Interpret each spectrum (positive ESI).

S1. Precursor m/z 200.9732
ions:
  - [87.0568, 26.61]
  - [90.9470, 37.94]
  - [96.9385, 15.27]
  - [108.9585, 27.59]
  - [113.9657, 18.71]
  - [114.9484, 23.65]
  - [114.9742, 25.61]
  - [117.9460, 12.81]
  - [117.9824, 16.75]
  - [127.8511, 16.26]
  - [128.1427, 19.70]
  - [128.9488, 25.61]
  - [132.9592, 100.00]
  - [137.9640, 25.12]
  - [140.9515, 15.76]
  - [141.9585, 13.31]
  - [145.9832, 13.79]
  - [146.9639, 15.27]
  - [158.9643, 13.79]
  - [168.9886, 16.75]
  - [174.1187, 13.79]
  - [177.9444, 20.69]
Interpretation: Precursor loses C2H4O2 to 140.9515. RT 10.1 min.

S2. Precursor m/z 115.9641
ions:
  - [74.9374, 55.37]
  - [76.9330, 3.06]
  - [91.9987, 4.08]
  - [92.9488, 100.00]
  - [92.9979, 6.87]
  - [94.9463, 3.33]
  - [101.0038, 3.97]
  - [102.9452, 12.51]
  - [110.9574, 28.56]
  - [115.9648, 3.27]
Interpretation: Reads as inorganic or metal-containing ion. RT 10.1 min.

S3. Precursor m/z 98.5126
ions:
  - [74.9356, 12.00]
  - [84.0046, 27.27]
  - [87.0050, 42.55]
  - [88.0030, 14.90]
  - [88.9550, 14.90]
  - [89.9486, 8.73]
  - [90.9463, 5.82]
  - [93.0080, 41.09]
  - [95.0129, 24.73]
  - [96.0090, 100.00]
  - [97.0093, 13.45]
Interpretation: Unassigned. RT 10.2 min.

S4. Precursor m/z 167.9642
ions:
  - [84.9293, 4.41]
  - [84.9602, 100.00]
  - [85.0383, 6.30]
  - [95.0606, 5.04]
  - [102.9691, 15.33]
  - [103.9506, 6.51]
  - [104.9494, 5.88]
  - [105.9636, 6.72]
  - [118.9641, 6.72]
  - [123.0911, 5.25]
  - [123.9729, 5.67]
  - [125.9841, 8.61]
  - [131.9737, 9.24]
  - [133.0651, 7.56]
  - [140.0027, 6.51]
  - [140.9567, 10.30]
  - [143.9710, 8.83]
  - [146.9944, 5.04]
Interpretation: Reads as inorganic or metal-containing ion. This scan alone may not settle the call. RT 10.2 min.

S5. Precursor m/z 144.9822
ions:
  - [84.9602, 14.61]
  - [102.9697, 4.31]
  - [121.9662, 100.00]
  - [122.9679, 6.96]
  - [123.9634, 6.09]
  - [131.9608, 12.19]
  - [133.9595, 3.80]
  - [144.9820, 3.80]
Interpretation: Reads as inorganic or metal-containing ion. RT 10.6 min.

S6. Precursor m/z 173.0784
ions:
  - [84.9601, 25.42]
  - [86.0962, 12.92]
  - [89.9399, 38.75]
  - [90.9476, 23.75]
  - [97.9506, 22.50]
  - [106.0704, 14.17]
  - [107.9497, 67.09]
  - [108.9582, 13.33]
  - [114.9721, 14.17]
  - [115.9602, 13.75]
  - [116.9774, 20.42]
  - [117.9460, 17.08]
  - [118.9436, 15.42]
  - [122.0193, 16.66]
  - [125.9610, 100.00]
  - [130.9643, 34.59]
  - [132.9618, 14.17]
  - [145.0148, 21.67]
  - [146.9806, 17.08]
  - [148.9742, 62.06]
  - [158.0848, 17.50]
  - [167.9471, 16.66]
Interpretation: Not annotated. RT 10.7 min.

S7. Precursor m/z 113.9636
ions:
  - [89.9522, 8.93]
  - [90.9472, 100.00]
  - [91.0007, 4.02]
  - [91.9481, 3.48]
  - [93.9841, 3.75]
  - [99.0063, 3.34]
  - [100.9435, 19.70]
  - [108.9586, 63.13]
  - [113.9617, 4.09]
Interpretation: Reads as inorganic or metal-containing ion. RT 10.9 min.

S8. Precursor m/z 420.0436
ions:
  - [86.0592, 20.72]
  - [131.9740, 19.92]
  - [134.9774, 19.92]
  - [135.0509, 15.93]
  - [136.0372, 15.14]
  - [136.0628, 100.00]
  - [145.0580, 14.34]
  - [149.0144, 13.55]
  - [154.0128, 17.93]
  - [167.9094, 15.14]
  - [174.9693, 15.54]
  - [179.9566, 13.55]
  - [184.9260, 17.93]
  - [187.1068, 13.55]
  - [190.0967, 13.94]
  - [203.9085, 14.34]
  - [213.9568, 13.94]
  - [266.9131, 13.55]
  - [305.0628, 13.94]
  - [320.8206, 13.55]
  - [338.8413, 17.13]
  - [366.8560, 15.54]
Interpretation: Small ions: 86.0592 C4H8NO+. RT 11.0 min.

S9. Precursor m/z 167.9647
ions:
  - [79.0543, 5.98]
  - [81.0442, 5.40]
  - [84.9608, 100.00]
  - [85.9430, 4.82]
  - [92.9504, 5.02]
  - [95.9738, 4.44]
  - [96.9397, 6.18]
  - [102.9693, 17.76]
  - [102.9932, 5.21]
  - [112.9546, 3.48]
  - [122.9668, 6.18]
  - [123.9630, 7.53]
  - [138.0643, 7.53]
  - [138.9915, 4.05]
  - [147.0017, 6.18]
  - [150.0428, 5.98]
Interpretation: Not annotated. RT 11.0 min.

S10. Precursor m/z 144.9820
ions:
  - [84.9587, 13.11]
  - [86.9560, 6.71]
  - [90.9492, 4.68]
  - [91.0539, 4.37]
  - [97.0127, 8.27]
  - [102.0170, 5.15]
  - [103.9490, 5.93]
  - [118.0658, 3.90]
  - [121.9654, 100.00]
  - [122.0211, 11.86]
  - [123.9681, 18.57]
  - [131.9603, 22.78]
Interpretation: Reads as inorganic or metal-containing ion. RT 11.2 min.

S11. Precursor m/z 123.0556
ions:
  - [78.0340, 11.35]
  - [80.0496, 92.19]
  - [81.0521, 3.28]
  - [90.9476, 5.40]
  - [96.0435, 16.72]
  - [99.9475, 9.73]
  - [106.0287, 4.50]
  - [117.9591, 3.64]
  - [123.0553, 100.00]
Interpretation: [M+H]+ of C6H6N2O; probably Nicotinamide, NC(=O)c1cccnc1 or a near isomer. Likely class: Pyridines and derivatives. RT 11.3 min.
Ranked candidates for C6H6N2O [M+H]+: 0.48 Nicotinamide, NC(=O)c1cccnc1; 0.52 other
Peak assignments: 78.0340 = C5H4N+ (loss of CH3NO); 80.0496 = C5H6N+ (loss of HNCO); 96.0435 = C5H6NO+ (loss of HCN); 106.0287 = C6H4NO+ (loss of NH3); 123.0553 = C6H7N2O+ (precursor)

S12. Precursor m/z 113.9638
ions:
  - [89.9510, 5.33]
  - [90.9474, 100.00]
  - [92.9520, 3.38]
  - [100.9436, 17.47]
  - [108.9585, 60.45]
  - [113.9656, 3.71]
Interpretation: Reads as inorganic or metal-containing ion. RT 11.4 min.

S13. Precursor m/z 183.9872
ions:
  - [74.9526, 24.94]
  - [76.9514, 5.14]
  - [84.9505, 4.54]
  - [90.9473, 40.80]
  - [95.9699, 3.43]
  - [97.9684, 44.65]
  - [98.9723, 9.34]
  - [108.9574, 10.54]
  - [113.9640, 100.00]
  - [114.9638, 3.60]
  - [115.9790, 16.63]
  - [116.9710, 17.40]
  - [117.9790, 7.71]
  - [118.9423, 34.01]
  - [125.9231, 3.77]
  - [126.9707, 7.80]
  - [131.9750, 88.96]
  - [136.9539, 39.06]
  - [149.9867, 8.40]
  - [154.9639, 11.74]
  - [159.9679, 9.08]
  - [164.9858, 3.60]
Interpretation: Reads as inorganic or metal-containing ion. RT 11.5 min.

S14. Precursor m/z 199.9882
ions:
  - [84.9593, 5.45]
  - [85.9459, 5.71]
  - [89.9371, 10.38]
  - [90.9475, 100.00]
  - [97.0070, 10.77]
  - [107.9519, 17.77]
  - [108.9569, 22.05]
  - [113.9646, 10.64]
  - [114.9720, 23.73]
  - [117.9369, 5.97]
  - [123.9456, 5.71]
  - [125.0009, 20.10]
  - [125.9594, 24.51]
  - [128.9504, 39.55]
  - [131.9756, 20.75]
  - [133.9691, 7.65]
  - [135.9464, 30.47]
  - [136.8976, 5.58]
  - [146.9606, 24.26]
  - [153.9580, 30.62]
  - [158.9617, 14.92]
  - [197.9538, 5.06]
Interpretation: Reads as inorganic or metal-containing ion. RT 11.5 min.

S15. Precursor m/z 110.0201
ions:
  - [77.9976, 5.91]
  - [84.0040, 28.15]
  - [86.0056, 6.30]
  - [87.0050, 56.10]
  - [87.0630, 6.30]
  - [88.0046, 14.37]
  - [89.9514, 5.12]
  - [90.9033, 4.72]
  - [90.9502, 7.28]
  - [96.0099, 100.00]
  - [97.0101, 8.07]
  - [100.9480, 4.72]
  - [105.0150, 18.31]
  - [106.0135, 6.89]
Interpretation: Probably not a sample metabolite as such: magnesium adduct ion, MgC2H4N3O+. This scan alone may not settle the call. RT 11.5 min.

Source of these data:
Mass spectrometer: maXis
Study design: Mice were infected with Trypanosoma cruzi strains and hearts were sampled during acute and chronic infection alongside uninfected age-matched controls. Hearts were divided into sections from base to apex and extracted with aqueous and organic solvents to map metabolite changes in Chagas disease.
Sample metadata: run type: pooled QC
Study: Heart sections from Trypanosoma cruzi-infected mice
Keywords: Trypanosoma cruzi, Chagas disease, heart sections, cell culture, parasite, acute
